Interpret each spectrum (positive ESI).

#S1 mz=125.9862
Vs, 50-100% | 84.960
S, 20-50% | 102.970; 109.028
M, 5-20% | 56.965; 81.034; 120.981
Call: Reads as calcium adduct ion (CaC3H4NO2+). RT 1.7 min.

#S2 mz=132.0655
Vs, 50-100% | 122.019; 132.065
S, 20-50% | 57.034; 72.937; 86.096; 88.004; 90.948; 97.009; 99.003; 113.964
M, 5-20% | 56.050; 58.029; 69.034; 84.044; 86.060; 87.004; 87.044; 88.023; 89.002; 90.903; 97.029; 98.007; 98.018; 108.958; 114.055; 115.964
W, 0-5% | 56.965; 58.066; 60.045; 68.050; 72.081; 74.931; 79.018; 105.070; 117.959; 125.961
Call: Ion formula probably C5H10NO3+. The call may need more than this one scan. Some main peaks are unassigned, so the spectrum may be mixed. RT 1.7 min.

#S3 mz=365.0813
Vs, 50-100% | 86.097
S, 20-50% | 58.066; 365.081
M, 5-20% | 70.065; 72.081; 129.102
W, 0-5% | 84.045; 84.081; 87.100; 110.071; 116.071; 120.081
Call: Candidate ion formulas, none certain: C12H17N2O11+ 0.57. The first would be C12H16N2O11 as [M+H]+. If C12H17N2O11+: main product ions: 129.102 C6H13N2O+, 86.097 C5H12N+, 72.081 C4H10N+, 70.065 C4H8N+, 58.066 C3H8N+. RT 1.6 min.

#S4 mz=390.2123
Vs, 50-100% | 70.065 [C4H8N+]; 86.097 [C5H12N+]; 149.023 [C8H5O3+]; 390.212 [precursor]
S, 20-50% | 72.081 [C4H10N+]; 84.044 [C4H6NO+]; 84.081 [C5H10N+]; 120.081 [C8H10N+]; 129.102 [C6H13N2O+]; 132.066 [C5H10NO3+]; 202.108 [C9H16NO4+]; 267.111; 286.164 [C12H22N4O4+•]; 372.201 [C19H26N5O3+ loss of H2O]
M, 5-20% | 56.050 [C3H6N+]; 71.086 [C5H11+]; 74.060 [C3H8NO+]; 88.039 [C3H6NO2+]; 102.055 [C4H8NO2+]; 104.071 [C4H10NO2+]; 105.070 [C8H9+]; 110.071 [C5H8N3+]; 116.070 [C5H10NO2+]; 144.066 [C6H10NO3+]; 149.096 [C10H13O+]; 157.076 [C10H9N2+]; 167.034; 172.097 [C8H14NO3+]; 196.098 [C10H14NO3+]; 200.092 [C9H14NO4+]; 204.123; 217.163; 225.102 [C14H13N2O+]; 254.138 [C13H20NO4+]; 314.158; 340.176 [C18H22N5O2+ loss of CH6O2]
Call: Ion formula probably C19H28N5O4+. RT 1.6 min.

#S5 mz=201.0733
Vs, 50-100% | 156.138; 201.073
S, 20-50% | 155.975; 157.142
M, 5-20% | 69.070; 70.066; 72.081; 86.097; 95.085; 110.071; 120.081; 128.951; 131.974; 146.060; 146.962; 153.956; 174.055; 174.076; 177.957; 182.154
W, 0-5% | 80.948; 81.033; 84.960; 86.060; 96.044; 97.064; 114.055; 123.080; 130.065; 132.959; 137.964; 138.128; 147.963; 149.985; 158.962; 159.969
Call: Reads as inorganic or metal-containing ion. This scan alone may not settle the call. RT 1.6 min.

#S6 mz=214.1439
Vs, 50-100% | 214.144 [precursor]
S, 20-50% | 58.066 [C3H8N+]
M, 5-20% | 110.096 [C7H12N+]; 149.940; 170.117 [C9H16NO2+ loss of C2H4O]
W, 0-5% | 56.050; 59.069; 69.070 [C5H9+]; 70.065; 72.081; 81.070; 84.960; 88.076 [C4H10NO+]; 95.086 [C7H11+]; 107.086; 112.076 [C6H10NO+]; 122.097; 124.112 [C8H14N+ loss of C3H6O3]; 128.107; 131.930; 158.928; 176.938; 184.133 [C10H18NO2+ loss of CH2O]; 205.010
Call: Ion formula probably C11H20NO3+. This scan alone may not settle the call. RT 1.7 min.

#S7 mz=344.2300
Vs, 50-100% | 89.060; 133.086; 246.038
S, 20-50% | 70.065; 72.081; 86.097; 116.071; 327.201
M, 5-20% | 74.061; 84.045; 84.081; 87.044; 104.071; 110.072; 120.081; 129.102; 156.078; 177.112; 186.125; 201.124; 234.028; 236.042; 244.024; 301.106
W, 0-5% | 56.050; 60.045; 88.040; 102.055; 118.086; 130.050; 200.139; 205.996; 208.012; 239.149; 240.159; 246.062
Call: Low-mass fragments fit 133.086 C6H13O3+, 129.102 C6H13N2O+, 120.081 C8H10N+, 116.071 C5H10NO2+, 104.071 C4H10NO2+, 89.060 C4H9O2+, 87.044 C4H7O2+, 86.097 C5H12N+, 84.081 C5H10N+, 84.045 C4H6NO+, 74.061 C3H8NO+, 72.081 C4H10N+, 70.065 C4H8N+. Commonly read as 133.086 (polyethylene glycol unit), 89.060 (polyethylene glycol unit), 86.097 (leucine or isoleucine immonium), though other structures fit. RT 1.6 min.

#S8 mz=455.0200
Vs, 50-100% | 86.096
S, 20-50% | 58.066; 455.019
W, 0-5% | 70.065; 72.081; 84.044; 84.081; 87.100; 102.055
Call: Low-mass fragments fit 86.096 C5H12N+, 58.066 C3H8N+. Commonly read as 86.096 (leucine or isoleucine immonium), though other structures fit. RT 1.7 min.

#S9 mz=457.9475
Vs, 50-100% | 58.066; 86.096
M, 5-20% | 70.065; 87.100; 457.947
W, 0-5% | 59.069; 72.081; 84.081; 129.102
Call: Low-mass fragments fit 86.096 C5H12N+, 70.065 C4H8N+, 58.066 C3H8N+. Commonly read as 86.096 (leucine or isoleucine immonium), though other structures fit. RT 1.7 min.

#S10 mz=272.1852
Vs, 50-100% | 58.066 [C3H8N+]; 252.006
S, 20-50% | 272.185 [precursor]
M, 5-20% | 70.065 [C4H8N+]; 86.096 [C5H12N+]; 116.070 [C5H10NO2+]; 123.117 [C9H15+]; 228.124 [C11H18NO4+ loss of C3H8]; 254.139
W, 0-5% | 81.070 [C6H9+]; 84.081 [C5H10N+]; 84.960; 115.039; 130.065; 140.143 [C9H18N+]; 144.064; 192.910; 248.901; 254.174 [C14H24NO3+ loss of H2O]
Call: Ion C14H26NO4+, likely [M+H]+ of C14H25NO4; structure open. RT 1.7 min.
Chance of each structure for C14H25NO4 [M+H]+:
- 0.42 CC1(C)CC(OC(=O)CCCC(=O)O)CC(C)(C)N1
- 0.24 COC(=O)CCC(=O)OC1CC(C)(C)NC(C)(C)C1
- 0.07 CC(CC(=O)OC1CC(C)(C)NC(C)(C)C1)C(=O)O
- 0.27 none of these

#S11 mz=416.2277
Vs, 50-100% | 86.096 [C5H12N+]; 89.060; 312.180 [C14H24N4O4+•]; 416.228 [precursor]
S, 20-50% | 70.065 [C4H8N+]; 72.081 [C4H10N+]; 110.071 [C5H8N3+]; 133.086; 223.155 [C11H19N4O+]
M, 5-20% | 73.029 [C3H5O2+]; 84.044 [C4H6NO+]; 84.081 [C5H10N+]; 100.076 [C5H10NO+]; 102.055 [C4H8NO2+]; 106.065 [C7H8N+]; 116.071 [C5H10NO2+]; 120.081 [C8H10N+]; 129.102 [C6H13N2O+]; 132.066 [C5H10NO3+]; 172.097 [C8H14NO3+]; 177.112; 178.134 [C10H16N3+]; 196.097 [C10H14NO3+]; 200.139 [C9H18N3O2+]; 201.123 [C9H17N2O3+]; 202.107 [C9H16NO4+]; 251.150 [C12H19N4O2+]; 313.183; 366.191 [C20H24N5O2+ loss of CH6O2]; 371.228; 398.215
W, 0-5% | 74.060; 138.066; 204.123; 228.123; 229.118
Call: Ion formula probably C21H30N5O4+. RT 1.7 min.
Chance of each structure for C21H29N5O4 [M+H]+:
- 0.09 CCC(C)C(NC(=O)C(N)Cc1cnc[nH]1)C(=O)NC(Cc1ccccc1)C(=O)O
- 0.08 CC(C)CC(NC(=O)C(N)Cc1cnc[nH]1)C(=O)NC(Cc1ccccc1)C(=O)O
- 0.08 CC(C)CC(N)C(=O)NC(Cc1cnc[nH]1)C(=O)NC(Cc1ccccc1)C(=O)O
- 0.05 CC(C)CC(NC(=O)C(Cc1cnc[nH]1)NC(=O)C(N)Cc1ccccc1)C(=O)O
- 0.04 CCC(C)C(N)C(=O)NC(Cc1cnc[nH]1)C(=O)NC(Cc1ccccc1)C(=O)O
- 0.66 none of these

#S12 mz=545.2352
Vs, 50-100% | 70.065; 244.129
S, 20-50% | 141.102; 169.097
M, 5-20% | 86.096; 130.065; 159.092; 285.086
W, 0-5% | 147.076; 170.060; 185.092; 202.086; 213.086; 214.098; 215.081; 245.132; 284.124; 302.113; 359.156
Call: Low-mass fragments fit 169.097 C8H13N2O2+, 159.092 C10H11N2+, 141.102 C7H13N2O+, 130.065 C9H8N+, 86.096 C5H12N+, 70.065 C4H8N+. Commonly read as 130.065 (indole methylene), 70.065 (proline immonium), though other structures fit. RT 1.7 min.

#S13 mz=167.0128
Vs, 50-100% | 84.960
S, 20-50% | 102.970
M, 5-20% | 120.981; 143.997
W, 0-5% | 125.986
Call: Reads as inorganic or metal-containing ion. RT 1.7 min.

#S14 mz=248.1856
Vs, 50-100% | 134.081 [C5H12NO3+]
S, 20-50% | 228.013
M, 5-20% | 58.066 [C3H8N+]; 116.071 [C5H10NO2+]; 248.186 [precursor]
W, 0-5% | 86.060; 86.096; 104.071 [C4H10NO2+]; 132.065; 135.084
Call: Ion C12H26NO4+, likely [M+H]+ of C12H25NO4; structure open. This scan alone may not settle the call. RT 1.7 min.

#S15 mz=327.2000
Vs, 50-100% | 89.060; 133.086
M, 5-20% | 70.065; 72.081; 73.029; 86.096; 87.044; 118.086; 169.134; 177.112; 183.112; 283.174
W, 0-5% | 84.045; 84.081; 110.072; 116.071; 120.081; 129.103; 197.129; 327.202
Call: Low-mass fragments fit 169.134 C9H17N2O+, 133.086 C6H13O3+, 118.086 C5H12NO2+, 89.060 C4H9O2+, 87.044 C4H7O2+, 86.096 C5H12N+, 73.029 C3H5O2+, 72.081 C4H10N+, 70.065 C4H8N+. Commonly read as 133.086 (polyethylene glycol unit), 89.060 (polyethylene glycol unit), 70.065 (proline immonium), though other structures fit. RT 1.8 min.

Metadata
Source given for the study: environmental samples
Mass spectrometer: Q Exactive
Preparation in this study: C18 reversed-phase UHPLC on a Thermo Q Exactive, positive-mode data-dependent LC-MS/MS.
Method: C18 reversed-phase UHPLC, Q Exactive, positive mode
Dataset: EMP 500 Metabolomics
Repository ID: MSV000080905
